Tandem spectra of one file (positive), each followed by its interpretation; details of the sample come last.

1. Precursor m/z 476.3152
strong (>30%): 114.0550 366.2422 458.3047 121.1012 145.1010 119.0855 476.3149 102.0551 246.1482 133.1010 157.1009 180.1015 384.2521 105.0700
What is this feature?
Losses from the precursor: H2O to 458.3047. Tentative formulas, best first: C31H42NO3+ (score 0.64, explains 100%); C24H47NO6P+ (score 0.35, explains 100%). If right, neutral C31H41NO3, [M+H]+. Assuming C31H42NO3+: fragments: 458.3047 C31H40NO2+, 384.2521 C24H34NO3+, 366.2422 C24H32NO2+, 246.1482 C15H20NO2+, 180.1015 C10H14NO2+, 157.1009 C12H13+, 145.1010 C11H13+, 133.1010 C10H13+, 121.1012 C9H13+, 119.0855 C9H11+, 114.0550 C5H8NO2+, 105.0700 C8H9+, 102.0551 C4H8NO2+. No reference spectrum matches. RT 7.3 min.

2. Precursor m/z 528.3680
strong (>30%): 368.2946 [C25H38NO+] 83.0496 [C5H7O+] 277.1946 [C21H25+] 295.2054 [C21H27O+] 468.3460 [C30H46NO3+ (loss of C2H4O2)] 294.2219 [C21H28N+] 100.0760 [C5H10NO+] 101.0963 [C6H13O+] 376.2631 [C23H36O4+•] 268.2050 [C19H26N+]
medium (5-30%): 450.3364 [C30H44NO2+ (loss of C2H6O3)] 251.1786 [C19H23+] 57.0707 [C4H9+] 119.0858 [C9H11+]
What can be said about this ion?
Tentative composition C32H50NO5+. Estimated probability 0.84. RT 8.0 min.

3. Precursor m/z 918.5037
strong (>30%): 397.3091 [C27H41O2+] 145.0492 [C6H9O4+] 163.0597 [C6H11O5+] 415.3197 [C27H43O3+] 85.0287 [C4H5O2+] 271.2046 [C19H27O+] 253.1942 [C19H25+] 127.0388 [C6H7O3+]
medium (5-30%): 283.2414 [C21H31+] 91.0393 [C3H7O3+] 379.2987 [C27H39O+] 97.0287 [C5H5O2+] 325.1114 577.3709
Identity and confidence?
[M+NH4]+ of C45H72O18; a weak lead is CC1CCC2(OC1)OC1CC3C4CC=C5CC(OC6OC(CO)C(OC7OC(CO)C(O)C(O)C7OC7OC(CO)C(O)C(O)C7O)C(O)C6O)CCC5(C)C4CCC3(C)C1C2C or something close to it. Estimated probability 0.52. RT 7.6 min.

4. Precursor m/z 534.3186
strong (>30%): 184.0730 [C5H15NO4P+] 104.1072 [C5H14NO+]
medium (5-30%): 534.3182 [C26H49NO8P+ (precursor)] 86.0968 [C5H12N+]
weak (<5%): 516.3083 [C26H47NO7P+ (loss of H2O)]
Identity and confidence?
Likely the lipid PC 18:2 (C26H48NO8P, [M+H]+). Estimated probability 0.88. RT 7.7 min.

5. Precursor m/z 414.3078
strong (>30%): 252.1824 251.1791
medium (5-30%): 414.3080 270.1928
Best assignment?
Ion formula C27H41O3+; adduct and structure open. The selected precursor is its M+1 isotope peak. RT 7.0 min.

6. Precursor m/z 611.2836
strong (>30%): 351.2524 [C21H35O4+] 277.2160 [C18H29O2+]
medium (5-30%): 229.1429 [C12H21O4+] 109.1013 [C8H13+] 259.2040 189.1117 [C9H17O4+] 67.0548 [C5H7+] 135.1165 [C10H15+] 95.0858 [C7H11+] 261.0369 [C6H14O9P+] 107.0854 [C8H11+] 99.0807 [C6H11O+] 81.0704 [C6H9+] 93.0703 [C7H9+]
Identity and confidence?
A weak lead: LPI 18:3;O, C27H47O13P, [M+H]+. Estimated probability 0.73. RT 8.5 min.

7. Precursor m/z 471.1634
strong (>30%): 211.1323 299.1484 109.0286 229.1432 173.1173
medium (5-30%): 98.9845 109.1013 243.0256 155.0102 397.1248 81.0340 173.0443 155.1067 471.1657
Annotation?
Low-mass fragments fit 109.1013 C8H13+, 109.0286 C6H5O2+, 81.0340 C5H5O+. Tentative formulas, best first: C18H32O12P+ (score 0.16, explains 98%). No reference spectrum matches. RT 8.5 min.

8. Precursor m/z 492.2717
strong (>30%): 229.1430 [C12H21O4+] 264.1354 [C11H23NO4P+]
medium (5-30%): 109.1013 [C8H13+] 173.1170 [C9H17O3+] 155.1063 [C9H15O2+] 67.0548 [C5H7+] 166.1588 [C11H20N+]
What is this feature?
Tentative composition C23H43NO8P+. This ion alone may not settle the call. Estimated probability 0.67. RT 7.6 min.

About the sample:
Species: Clivia miniata
Acquired on: Orbitrap Fusion
This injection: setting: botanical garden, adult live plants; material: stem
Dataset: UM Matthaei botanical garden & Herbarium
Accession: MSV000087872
